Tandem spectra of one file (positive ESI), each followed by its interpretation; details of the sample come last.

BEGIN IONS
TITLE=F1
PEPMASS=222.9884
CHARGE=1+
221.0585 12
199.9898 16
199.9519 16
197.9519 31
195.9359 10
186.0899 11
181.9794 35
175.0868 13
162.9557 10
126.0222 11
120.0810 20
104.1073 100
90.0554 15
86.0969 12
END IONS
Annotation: Formula: undetermined. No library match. Eluted at 0.8 min.

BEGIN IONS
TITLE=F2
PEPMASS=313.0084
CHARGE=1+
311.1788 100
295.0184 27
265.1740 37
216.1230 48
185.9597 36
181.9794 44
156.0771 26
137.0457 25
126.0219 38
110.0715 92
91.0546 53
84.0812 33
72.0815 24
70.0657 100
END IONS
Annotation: Low-mass fragments fit 110.0715 C5H8N3+, 91.0546 C7H7+, 84.0812 C5H10N+, 72.0815 C4H10N+, 70.0657 C4H8N+. Formula: undetermined. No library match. Eluted at 0.8 min.

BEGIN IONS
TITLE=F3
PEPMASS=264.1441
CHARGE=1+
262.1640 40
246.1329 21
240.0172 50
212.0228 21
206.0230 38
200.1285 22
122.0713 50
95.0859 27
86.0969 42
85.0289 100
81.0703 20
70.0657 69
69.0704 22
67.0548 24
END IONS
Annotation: Best ion formula, uncertain: C11H22NO6+. The call may need more than this one scan. Estimated probability 0.58. Eluted at 1.4 min.
Assigned peaks: 200.1285 C10H18NO3+ | 95.0859 C7H11+ | 86.0969 C5H12N+ | 85.0289 C4H5O2+ | 81.0703 C6H9+ | 70.0657 C4H8N+ | 69.0704 C5H9+ | 67.0548 C5H7+

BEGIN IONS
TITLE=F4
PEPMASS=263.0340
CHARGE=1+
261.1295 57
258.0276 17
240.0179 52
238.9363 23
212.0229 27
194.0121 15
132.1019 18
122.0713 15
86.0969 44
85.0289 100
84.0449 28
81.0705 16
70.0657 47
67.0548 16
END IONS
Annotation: Low-mass fragments fit 85.0289 C4H5O2+, 84.0449 C4H6NO+, 81.0705 C6H9+, 70.0657 C4H8N+, 67.0548 C5H7+. Formula: undetermined. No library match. Eluted at 1.5 min.

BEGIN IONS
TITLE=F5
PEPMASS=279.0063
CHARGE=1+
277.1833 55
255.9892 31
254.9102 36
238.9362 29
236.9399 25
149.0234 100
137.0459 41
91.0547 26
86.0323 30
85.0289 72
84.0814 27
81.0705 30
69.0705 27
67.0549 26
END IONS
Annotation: Low-mass fragments fit 69.0705 C5H9+, 67.0549 C5H7+. Formula: undetermined. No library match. Eluted at 1.5 min.

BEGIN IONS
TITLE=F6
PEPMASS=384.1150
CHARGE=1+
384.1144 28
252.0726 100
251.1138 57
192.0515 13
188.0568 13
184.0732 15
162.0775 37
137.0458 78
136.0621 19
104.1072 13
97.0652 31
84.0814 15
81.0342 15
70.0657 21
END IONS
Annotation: Likely S-N6-succinyladenosine, O=C(O)CC(Nc1ncnc2c1ncn2C1OC(CO)C(O)C1O)C(=O)O (C14H17N5O8, [M+H]+). Estimated probability 0.78. Eluted at 1.7 min.
Assigned peaks: 384.1144 C14H18N5O8+ (precursor) | 251.1138 C11H15N4O3+ | 136.0621 C5H6N5+ protonated adenine | 97.0652 C6H9O+ | 84.0814 C5H10N+ | 81.0342 C5H5O+ | 70.0657 C4H8N+
Possible structures for C14H17N5O8 [M+H]+ (probability): S-N6-succinyladenosine, O=C(O)CC(Nc1ncnc2c1ncn2C1OC(CO)C(O)C1O)C(=O)O: 0.78 | other: 0.22

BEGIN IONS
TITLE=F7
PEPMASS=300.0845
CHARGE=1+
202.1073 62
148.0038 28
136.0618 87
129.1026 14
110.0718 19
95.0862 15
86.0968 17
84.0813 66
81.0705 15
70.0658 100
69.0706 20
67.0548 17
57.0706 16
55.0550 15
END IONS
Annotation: Low-mass fragments fit 129.1026 C6H13N2O+, 95.0862 C7H11+, 86.0968 C5H12N+, 84.0813 C5H10N+, 81.0705 C6H9+, 70.0658 C4H8N+, 69.0706 C5H9+, 67.0548 C5H7+, 57.0706 C4H9+, 55.0550 C4H7+. Formula: undetermined. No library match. Eluted at 1.8 min.

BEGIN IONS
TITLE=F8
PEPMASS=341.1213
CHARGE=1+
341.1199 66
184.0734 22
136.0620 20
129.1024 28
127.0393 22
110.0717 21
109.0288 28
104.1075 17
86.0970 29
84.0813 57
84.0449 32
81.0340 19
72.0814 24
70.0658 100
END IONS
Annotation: Low-mass fragments fit 127.0393 C6H7O3+, 110.0717 C5H8N3+, 109.0288 C6H5O2+, 104.1075 C5H14NO+, 86.0970 C5H12N+, 84.0813 C5H10N+, 84.0449 C4H6NO+, 81.0340 C5H5O+, 72.0814 C4H10N+, 70.0658 C4H8N+. Formula: undetermined. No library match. Eluted at 1.9 min.

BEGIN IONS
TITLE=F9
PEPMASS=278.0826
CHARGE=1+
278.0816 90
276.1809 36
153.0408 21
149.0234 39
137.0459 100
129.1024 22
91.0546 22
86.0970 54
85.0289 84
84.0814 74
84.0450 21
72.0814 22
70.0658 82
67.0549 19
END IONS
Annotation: Low-mass fragments fit 91.0546 C7H7+, 86.0970 C5H12N+, 85.0289 C4H5O2+, 84.0814 C5H10N+, 84.0450 C4H6NO+, 72.0814 C4H10N+, 70.0658 C4H8N+, 67.0549 C5H7+. Formula: undetermined. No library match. Eluted at 2.0 min.

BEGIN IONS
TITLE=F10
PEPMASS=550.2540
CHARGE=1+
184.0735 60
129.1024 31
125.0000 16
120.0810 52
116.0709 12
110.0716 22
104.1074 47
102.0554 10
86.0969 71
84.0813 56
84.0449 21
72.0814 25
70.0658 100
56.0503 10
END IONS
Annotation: Low-mass fragments fit 120.0810 C8H10N+, 116.0709 C5H10NO2+, 110.0716 C5H8N3+, 104.1074 C5H14NO+, 102.0554 C4H8NO2+, 86.0969 C5H12N+, 84.0813 C5H10N+, 84.0449 C4H6NO+, 72.0814 C4H10N+, 70.0658 C4H8N+, 56.0503 C3H6N+. Ranked ion formulas (unconfirmed): C30H36N3O7+, score 0.16. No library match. Eluted at 2.2 min.

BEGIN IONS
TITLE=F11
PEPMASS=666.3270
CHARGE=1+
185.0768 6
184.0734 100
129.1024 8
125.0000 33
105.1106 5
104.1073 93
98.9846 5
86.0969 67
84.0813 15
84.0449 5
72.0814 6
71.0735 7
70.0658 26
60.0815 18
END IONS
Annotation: Low-mass fragments fit 104.1073 C5H14NO+, 86.0969 C5H12N+, 84.0813 C5H10N+, 84.0449 C4H6NO+, 72.0814 C4H10N+, 70.0658 C4H8N+, 60.0815 C3H10N+. Formula: undetermined. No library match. Eluted at 2.2 min.

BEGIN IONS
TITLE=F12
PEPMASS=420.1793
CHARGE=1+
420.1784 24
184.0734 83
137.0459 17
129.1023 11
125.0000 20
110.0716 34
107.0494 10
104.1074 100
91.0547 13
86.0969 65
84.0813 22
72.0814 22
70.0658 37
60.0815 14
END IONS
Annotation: Low-mass fragments fit 110.0716 C5H8N3+, 107.0494 C7H7O+, 104.1074 C5H14NO+, 91.0547 C7H7+, 86.0969 C5H12N+, 84.0813 C5H10N+, 72.0814 C4H10N+, 70.0658 C4H8N+, 60.0815 C3H10N+. Formula: undetermined. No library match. Eluted at 2.2 min.

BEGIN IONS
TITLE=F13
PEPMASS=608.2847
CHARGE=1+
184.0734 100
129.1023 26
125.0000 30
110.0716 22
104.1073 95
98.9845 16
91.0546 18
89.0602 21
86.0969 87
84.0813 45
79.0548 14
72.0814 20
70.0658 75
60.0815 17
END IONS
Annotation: Low-mass fragments fit 110.0716 C5H8N3+, 104.1073 C5H14NO+, 91.0546 C7H7+, 89.0602 C4H9O2+, 86.0969 C5H12N+, 84.0813 C5H10N+, 79.0548 C6H7+, 72.0814 C4H10N+, 70.0658 C4H8N+, 60.0815 C3H10N+. Formula: undetermined. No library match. Eluted at 2.2 min.

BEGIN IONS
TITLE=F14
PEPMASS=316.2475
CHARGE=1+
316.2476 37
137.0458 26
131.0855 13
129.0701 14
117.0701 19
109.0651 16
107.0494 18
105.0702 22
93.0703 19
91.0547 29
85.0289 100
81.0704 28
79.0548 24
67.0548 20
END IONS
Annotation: Best ion formula, uncertain: C17H34NO4+. Estimated probability 0.66. Eluted at 2.6 min.
Assigned peaks: 316.2476 C17H34NO4+ (precursor) | 131.0855 C10H11+ | 129.0701 C10H9+ | 117.0701 C9H9+ | 109.0651 C7H9O+ | 107.0494 C7H7O+ | 105.0702 C8H9+ | 93.0703 C7H9+ | 91.0547 C7H7+ | 85.0289 C4H5O2+ | 81.0704 C6H9+ | 79.0548 C6H7+ | 67.0548 C5H7+

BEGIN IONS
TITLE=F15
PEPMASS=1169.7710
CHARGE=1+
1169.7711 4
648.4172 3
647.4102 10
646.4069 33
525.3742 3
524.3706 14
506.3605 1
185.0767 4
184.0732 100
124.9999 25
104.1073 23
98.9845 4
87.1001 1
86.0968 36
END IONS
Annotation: Low-mass fragments fit 104.1073 C5H14NO+, 86.0968 C5H12N+. Formula: undetermined. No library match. Eluted at 3.0 min.

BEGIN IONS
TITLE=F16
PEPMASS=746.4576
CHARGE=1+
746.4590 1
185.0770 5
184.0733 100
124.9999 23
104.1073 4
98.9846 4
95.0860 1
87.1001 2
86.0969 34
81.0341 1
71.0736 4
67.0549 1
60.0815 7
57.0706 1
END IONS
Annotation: A weak lead: PC 30:4;O3, C38H68NO11P, [M+H]+. Estimated probability 0.56. Eluted at 3.1 min.
Assigned peaks: 746.4590 C38H69NO11P+ (precursor) | 124.9999 C2H6O4P+ | 86.0969 C5H12N+ | 60.0815 C3H10N+

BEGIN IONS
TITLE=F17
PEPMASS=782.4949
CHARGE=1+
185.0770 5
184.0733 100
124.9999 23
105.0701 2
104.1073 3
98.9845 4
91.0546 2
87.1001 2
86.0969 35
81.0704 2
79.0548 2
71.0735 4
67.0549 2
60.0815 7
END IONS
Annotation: Best ion formula, uncertain: C42H73NO10P+. Estimated probability 0.56. Eluted at 3.2 min.
Assigned peaks: 124.9999 C2H6O4P+ | 98.9845 H4O4P+ | 86.0969 C5H12N+ | 60.0815 C3H10N+

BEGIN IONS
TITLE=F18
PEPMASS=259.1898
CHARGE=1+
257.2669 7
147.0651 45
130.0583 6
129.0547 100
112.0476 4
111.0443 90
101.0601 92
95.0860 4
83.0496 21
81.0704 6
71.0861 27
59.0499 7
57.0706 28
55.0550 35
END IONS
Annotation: [M+H]+ of C14H26O4; probably Mono(2-ethylhexyl) adipate, CCCCC(CC)COC(=O)CCCCC(=O)O or a near isomer. Estimated probability 0.82. Eluted at 3.5 min.
Assigned peaks: 147.0651 C6H11O4+ | 129.0547 C6H9O3+ | 111.0443 C6H7O2+ | 101.0601 C5H9O2+ | 95.0860 C7H11+ | 83.0496 C5H7O+ | 81.0704 C6H9+ | 71.0861 C5H11+ | 59.0499 C3H7O+ | 57.0706 C4H9+ | 55.0550 C4H7+
Possible structures for C14H26O4 [M+H]+ (probability): Mono(2-ethylhexyl) adipate, CCCCC(CC)COC(=O)CCCCC(=O)O: 0.40 | Diisobutyl adipate, CC(C)COC(=O)CCCCC(=O)OCC(C)C: 0.04 | other: 0.56

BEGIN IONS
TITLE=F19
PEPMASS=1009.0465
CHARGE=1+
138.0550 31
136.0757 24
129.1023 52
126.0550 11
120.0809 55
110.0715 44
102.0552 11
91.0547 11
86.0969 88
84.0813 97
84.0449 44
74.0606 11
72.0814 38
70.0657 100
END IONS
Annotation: Low-mass fragments fit 120.0809 C8H10N+, 110.0715 C5H8N3+, 102.0552 C4H8NO2+, 91.0547 C7H7+, 86.0969 C5H12N+, 84.0813 C5H10N+, 84.0449 C4H6NO+, 74.0606 C3H8NO+, 72.0814 C4H10N+, 70.0657 C4H8N+. Formula: undetermined. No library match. Eluted at 5.9 min.

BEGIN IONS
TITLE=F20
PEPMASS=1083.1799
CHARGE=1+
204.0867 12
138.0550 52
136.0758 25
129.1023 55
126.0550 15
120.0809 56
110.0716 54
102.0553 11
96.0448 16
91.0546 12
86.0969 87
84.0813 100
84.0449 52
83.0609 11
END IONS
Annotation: Low-mass fragments fit 120.0809 C8H10N+, 110.0716 C5H8N3+, 102.0553 C4H8NO2+, 96.0448 C5H6NO+, 91.0546 C7H7+, 86.0969 C5H12N+, 84.0813 C5H10N+, 84.0449 C4H6NO+, 83.0609 C4H7N2+. Formula: undetermined. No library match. Eluted at 5.9 min.

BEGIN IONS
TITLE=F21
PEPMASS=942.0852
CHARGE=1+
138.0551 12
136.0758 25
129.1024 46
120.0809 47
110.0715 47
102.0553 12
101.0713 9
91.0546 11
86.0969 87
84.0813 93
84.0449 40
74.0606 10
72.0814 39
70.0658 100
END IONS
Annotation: Low-mass fragments fit 120.0809 C8H10N+, 110.0715 C5H8N3+, 102.0553 C4H8NO2+, 101.0713 C4H9N2O+, 91.0546 C7H7+, 86.0969 C5H12N+, 84.0813 C5H10N+, 84.0449 C4H6NO+, 74.0606 C3H8NO+, 72.0814 C4H10N+, 70.0658 C4H8N+. Formula: undetermined. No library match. Eluted at 5.9 min.

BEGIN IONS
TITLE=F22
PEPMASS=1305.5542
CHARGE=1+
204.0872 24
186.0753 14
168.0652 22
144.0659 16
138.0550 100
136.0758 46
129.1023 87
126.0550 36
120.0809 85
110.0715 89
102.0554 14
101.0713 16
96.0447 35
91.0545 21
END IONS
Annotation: Low-mass fragments fit 144.0659 C6H10NO3+, 120.0809 C8H10N+, 110.0715 C5H8N3+, 102.0554 C4H8NO2+, 101.0713 C4H9N2O+, 96.0447 C5H6NO+, 91.0545 C7H7+. Formula: undetermined. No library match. Eluted at 6.0 min.

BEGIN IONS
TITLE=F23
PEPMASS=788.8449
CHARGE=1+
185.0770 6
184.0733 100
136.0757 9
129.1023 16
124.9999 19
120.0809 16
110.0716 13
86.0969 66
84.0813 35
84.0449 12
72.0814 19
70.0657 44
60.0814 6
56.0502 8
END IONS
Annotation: Low-mass fragments fit 120.0809 C8H10N+, 110.0716 C5H8N3+, 86.0969 C5H12N+, 84.0813 C5H10N+, 84.0449 C4H6NO+, 72.0814 C4H10N+, 70.0657 C4H8N+, 60.0814 C3H10N+, 56.0502 C3H6N+. Formula: undetermined. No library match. Eluted at 6.0 min.

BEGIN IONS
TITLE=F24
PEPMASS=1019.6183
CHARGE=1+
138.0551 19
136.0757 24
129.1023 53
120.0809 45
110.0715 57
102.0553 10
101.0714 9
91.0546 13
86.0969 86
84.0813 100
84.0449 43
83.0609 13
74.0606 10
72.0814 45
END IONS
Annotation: Low-mass fragments fit 120.0809 C8H10N+, 110.0715 C5H8N3+, 102.0553 C4H8NO2+, 101.0714 C4H9N2O+, 91.0546 C7H7+, 86.0969 C5H12N+, 84.0813 C5H10N+, 84.0449 C4H6NO+, 83.0609 C4H7N2+, 74.0606 C3H8NO+, 72.0814 C4H10N+. Formula: undetermined. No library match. Eluted at 6.0 min.

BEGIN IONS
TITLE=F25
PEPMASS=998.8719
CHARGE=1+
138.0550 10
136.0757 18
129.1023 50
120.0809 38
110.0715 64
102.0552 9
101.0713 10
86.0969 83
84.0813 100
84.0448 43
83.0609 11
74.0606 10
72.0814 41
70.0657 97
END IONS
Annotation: Low-mass fragments fit 120.0809 C8H10N+, 110.0715 C5H8N3+, 102.0552 C4H8NO2+, 101.0713 C4H9N2O+, 86.0969 C5H12N+, 84.0813 C5H10N+, 84.0448 C4H6NO+, 83.0609 C4H7N2+, 74.0606 C3H8NO+, 72.0814 C4H10N+, 70.0657 C4H8N+. Formula: undetermined. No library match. Eluted at 6.1 min.

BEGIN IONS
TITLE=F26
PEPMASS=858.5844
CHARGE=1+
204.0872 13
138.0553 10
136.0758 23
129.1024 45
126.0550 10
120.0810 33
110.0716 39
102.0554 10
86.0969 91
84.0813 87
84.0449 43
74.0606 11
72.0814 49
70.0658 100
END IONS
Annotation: Low-mass fragments fit 120.0810 C8H10N+, 110.0716 C5H8N3+, 102.0554 C4H8NO2+, 86.0969 C5H12N+, 84.0813 C5H10N+, 84.0449 C4H6NO+, 74.0606 C3H8NO+, 72.0814 C4H10N+, 70.0658 C4H8N+. Formula: undetermined. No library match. Eluted at 6.1 min.

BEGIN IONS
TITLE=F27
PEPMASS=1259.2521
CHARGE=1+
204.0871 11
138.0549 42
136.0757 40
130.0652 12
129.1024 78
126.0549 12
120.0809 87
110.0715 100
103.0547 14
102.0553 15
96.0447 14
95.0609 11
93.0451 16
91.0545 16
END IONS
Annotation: Low-mass fragments fit 130.0652 C9H8N+, 120.0809 C8H10N+, 110.0715 C5H8N3+, 103.0547 C8H7+, 102.0553 C4H8NO2+, 96.0447 C5H6NO+, 95.0609 C5H7N2+, 93.0451 C5H5N2+, 91.0545 C7H7+. Formula: undetermined. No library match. Eluted at 6.1 min.

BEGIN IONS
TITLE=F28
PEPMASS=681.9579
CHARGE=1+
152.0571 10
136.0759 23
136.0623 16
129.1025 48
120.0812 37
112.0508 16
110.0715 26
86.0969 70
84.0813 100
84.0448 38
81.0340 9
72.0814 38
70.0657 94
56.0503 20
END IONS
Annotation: Low-mass fragments fit 120.0812 C8H10N+, 112.0508 C4H6N3O+, 110.0715 C5H8N3+, 86.0969 C5H12N+, 84.0813 C5H10N+, 84.0448 C4H6NO+, 81.0340 C5H5O+, 72.0814 C4H10N+, 70.0657 C4H8N+, 56.0503 C3H6N+. Formula: undetermined. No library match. Eluted at 6.1 min.

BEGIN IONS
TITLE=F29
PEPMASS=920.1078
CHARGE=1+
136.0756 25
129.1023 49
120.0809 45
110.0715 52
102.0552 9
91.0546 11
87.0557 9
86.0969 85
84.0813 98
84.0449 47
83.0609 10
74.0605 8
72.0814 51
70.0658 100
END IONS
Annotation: Low-mass fragments fit 120.0809 C8H10N+, 110.0715 C5H8N3+, 102.0552 C4H8NO2+, 91.0546 C7H7+, 87.0557 C3H7N2O+, 86.0969 C5H12N+, 84.0813 C5H10N+, 84.0449 C4H6NO+, 83.0609 C4H7N2+, 74.0605 C3H8NO+, 72.0814 C4H10N+, 70.0658 C4H8N+. Formula: undetermined. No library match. Eluted at 6.2 min.

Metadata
Source: Mus musculus
Instrument: Q Exactive
Study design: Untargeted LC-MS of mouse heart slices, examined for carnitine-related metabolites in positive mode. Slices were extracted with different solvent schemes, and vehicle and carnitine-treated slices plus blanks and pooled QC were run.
Extract: methanol-water (1:1)
Method: C8 column, positive mode, Q Exactive
Latitude and longitude as deposited: 35.19 N, 97.44 W
Material: heart slices
Data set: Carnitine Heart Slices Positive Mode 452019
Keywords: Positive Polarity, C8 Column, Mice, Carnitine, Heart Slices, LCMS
